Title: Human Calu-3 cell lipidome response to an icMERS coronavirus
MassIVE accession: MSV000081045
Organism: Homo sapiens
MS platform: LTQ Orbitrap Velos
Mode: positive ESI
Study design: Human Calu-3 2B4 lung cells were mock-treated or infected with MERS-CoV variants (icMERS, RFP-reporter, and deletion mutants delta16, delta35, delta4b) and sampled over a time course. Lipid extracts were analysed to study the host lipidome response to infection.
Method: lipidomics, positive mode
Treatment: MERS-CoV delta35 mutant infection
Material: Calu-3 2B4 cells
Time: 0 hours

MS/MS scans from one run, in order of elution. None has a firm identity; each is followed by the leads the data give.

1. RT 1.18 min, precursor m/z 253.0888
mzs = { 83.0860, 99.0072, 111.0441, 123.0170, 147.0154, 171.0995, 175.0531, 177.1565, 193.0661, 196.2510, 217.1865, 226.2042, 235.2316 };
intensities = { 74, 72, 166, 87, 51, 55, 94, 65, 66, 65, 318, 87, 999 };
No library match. No confident formula. Low-mass fragments fit 111.0441 C6H7O2+, 99.0072 C4H3O3+, 83.0860 C6H11+.

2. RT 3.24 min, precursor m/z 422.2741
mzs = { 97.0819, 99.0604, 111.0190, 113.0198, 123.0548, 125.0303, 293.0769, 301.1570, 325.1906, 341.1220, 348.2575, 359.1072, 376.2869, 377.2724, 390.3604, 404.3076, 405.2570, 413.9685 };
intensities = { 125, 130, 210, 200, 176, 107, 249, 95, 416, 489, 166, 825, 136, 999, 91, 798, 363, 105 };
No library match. No confident formula. Low-mass fragments fit 123.0548 C6H7N2O+, 111.0190 C4H3N2O2+.

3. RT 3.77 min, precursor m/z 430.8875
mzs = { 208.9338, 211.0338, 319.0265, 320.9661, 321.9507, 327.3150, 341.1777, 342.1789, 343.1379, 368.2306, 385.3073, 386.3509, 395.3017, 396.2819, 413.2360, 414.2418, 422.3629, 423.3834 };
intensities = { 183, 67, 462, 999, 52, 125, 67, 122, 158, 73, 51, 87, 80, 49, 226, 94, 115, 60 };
Reads as inorganic or metal-containing ion. A better scan would help confirm this. (p = 0.78)

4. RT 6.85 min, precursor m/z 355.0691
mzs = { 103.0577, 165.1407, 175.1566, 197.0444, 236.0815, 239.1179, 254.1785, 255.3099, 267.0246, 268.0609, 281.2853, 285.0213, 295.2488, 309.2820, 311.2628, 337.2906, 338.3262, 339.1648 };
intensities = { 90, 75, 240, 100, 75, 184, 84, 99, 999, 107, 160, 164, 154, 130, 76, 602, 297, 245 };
Reads as siloxane background ion. A better scan would help confirm this. (p = 0.93)

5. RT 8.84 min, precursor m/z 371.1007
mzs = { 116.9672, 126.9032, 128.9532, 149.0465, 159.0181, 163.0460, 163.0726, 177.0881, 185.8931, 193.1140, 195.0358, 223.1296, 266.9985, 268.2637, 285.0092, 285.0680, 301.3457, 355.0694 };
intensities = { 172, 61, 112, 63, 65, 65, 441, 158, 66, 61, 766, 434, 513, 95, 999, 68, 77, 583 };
Reads as siloxane background ion. (p = 0.95)

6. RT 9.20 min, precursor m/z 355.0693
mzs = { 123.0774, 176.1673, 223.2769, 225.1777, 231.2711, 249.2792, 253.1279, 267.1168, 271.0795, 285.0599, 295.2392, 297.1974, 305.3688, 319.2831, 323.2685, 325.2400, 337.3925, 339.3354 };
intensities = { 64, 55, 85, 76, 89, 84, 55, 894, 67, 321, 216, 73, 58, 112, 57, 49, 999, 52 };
Reads as siloxane background ion. A better scan would help confirm this. (p = 0.93)

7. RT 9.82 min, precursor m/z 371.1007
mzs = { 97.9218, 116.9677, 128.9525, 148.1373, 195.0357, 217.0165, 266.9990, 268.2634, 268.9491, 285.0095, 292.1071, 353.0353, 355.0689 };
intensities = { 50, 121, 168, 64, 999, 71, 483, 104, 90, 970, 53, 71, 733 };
Reads as siloxane background ion. (p = 0.95)

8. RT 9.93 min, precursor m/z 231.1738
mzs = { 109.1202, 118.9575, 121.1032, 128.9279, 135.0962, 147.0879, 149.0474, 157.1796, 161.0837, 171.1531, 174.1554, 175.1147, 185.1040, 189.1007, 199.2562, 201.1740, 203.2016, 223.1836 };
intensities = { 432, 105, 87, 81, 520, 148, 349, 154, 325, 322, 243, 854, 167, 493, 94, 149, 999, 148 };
The ion is C16H23O+. A better scan would help confirm this. Some main peaks are unassigned, so the spectrum may be mixed.

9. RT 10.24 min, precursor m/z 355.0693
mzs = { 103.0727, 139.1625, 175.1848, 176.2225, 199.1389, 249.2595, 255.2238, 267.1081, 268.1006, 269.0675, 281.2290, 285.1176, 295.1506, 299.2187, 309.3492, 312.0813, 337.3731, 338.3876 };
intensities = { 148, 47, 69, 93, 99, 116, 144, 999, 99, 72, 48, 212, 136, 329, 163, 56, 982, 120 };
Reads as siloxane background ion. A better scan would help confirm this. (p = 0.93)

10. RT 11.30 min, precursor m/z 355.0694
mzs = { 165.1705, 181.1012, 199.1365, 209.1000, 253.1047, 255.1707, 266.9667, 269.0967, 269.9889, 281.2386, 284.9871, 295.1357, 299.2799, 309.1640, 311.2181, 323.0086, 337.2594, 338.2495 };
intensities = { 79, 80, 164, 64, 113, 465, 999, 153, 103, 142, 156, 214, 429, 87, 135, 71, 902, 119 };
Reads as siloxane background ion. A better scan would help confirm this. (p = 0.93)

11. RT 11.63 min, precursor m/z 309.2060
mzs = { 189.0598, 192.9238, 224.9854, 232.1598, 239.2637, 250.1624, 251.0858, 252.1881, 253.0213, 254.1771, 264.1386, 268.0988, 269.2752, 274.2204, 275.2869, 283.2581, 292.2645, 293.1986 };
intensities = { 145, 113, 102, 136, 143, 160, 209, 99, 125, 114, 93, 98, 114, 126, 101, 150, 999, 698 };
Tentative composition C18H29O4+. A better scan would help confirm this. Some main peaks are unassigned, so the spectrum may be mixed.

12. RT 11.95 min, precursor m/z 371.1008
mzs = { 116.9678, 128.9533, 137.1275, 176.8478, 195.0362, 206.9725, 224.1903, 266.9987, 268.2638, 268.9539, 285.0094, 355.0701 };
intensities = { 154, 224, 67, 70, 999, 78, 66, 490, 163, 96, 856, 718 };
Reads as siloxane background ion. (p = 0.95)

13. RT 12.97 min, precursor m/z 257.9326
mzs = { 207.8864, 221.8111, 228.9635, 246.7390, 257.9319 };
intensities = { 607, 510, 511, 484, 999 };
Reads as inorganic or metal-containing ion. (p = 0.65)

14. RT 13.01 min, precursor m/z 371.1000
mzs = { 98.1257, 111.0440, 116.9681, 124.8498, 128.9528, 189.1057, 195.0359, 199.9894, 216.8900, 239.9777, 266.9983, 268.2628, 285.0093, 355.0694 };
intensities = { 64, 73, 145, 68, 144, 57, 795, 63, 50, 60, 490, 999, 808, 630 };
Reads as siloxane background ion. (p = 0.95)

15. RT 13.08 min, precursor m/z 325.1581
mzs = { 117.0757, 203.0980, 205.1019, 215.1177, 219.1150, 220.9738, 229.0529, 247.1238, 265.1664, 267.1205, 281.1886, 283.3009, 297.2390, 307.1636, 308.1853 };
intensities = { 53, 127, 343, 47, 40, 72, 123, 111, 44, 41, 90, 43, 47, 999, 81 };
The ion is C24H21O+. A better scan would help confirm this. Some main peaks are unassigned, so the spectrum may be mixed.

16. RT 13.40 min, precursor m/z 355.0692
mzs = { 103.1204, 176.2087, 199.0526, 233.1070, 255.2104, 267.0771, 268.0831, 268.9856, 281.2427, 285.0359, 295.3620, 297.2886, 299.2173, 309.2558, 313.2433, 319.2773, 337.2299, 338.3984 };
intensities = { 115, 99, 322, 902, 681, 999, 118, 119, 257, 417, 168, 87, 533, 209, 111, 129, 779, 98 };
Reads as siloxane background ion. A better scan would help confirm this. (p = 0.93)

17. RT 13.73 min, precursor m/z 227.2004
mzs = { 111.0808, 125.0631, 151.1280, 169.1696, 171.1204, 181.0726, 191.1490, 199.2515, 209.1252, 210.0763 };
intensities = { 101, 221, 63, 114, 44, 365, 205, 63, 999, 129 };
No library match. No confident formula. Low-mass fragments fit 169.1696 C10H21N2+, 111.0808 C7H11O+.

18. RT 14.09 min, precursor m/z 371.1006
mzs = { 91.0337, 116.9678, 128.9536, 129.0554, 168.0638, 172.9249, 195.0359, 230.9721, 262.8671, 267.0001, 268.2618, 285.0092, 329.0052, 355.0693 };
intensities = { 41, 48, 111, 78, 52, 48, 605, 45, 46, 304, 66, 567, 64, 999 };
Reads as siloxane background ion. (p = 0.95)

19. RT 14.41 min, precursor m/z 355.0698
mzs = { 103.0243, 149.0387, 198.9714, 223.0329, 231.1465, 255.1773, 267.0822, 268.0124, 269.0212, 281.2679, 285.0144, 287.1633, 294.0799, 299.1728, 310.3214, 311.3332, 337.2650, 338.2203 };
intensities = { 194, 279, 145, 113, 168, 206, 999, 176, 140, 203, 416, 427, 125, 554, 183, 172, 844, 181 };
Reads as siloxane background ion. A better scan would help confirm this. (p = 0.93)

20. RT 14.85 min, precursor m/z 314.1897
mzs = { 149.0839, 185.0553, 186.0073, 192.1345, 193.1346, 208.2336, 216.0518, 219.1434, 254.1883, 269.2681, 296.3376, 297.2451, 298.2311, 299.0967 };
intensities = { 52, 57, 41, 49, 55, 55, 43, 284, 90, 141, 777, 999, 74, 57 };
Tentative composition C23H24N+. Another ion of the same compound would help confirm this. Some main peaks are unassigned, so the spectrum may be mixed.

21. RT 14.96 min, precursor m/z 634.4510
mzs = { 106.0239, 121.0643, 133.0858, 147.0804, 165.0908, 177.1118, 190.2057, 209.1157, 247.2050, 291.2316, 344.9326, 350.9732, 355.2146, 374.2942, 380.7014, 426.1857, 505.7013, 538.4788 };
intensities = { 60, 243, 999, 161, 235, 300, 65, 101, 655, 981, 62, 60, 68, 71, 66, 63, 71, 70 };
annotation = ["", "C8H9O+", "C6H13O3+", "C10H11O+", "C10H13O2+", "C8H17O4+", "", "", "C17H27O+", "C19H31O2+", "", "", "", "", "", "", "", ""]
Tentatively Nonoxynol-9, CCCCCCCCCc1ccc(OCCOCCOCCOCCOCCOCCOCCOCCOCCO)cc1 (C33H60O10, [M+NH4]+). (p = 0.64).
Candidates for C33H60O10 [M+NH4]+, with the chance of each: Nonoxynol-9, CCCCCCCCCc1ccc(OCCOCCOCCOCCOCCOCCOCCOCCOCCO)cc1: 0.64; CCC(C)CC(C)(CC)c1ccc(OCCOCCOCCOCCOCCOCCOCCOCCOCCO)cc1: 0.06; CCC(C)CCC(CC)c1ccc(OCCOCCOCCOCCOCCOCCOCCOCCOCCO)cc1: 0.05; CCCCCCC(C)(C)c1ccc(OCCOCCOCCOCCOCCOCCOCCOCCOCCO)cc1: 0.04; none of these: 0.21

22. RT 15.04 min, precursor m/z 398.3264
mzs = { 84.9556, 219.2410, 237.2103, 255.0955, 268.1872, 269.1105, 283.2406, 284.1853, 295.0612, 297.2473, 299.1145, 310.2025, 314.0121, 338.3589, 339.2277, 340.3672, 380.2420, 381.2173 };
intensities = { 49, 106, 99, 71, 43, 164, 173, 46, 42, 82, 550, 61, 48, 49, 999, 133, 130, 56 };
The ion is C23H44NO4+. A better scan would help confirm this.

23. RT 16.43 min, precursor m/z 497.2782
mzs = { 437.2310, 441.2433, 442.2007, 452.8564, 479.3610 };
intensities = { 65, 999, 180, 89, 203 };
The ion is C28H43NaO4P+. Another ion of the same compound would help confirm this.

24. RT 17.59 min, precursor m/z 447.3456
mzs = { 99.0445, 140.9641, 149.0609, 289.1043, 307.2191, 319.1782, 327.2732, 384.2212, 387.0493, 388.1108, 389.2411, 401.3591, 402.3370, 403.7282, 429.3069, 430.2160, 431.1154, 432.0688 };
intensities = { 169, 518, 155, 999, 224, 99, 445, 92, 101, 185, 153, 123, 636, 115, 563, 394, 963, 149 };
Tentative composition C28H47O4+. Some main peaks are unassigned, so the spectrum may be mixed.

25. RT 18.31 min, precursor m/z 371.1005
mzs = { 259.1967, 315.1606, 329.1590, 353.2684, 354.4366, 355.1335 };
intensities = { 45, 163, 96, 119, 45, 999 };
Reads as siloxane background ion. A better scan would help confirm this. (p = 0.93)
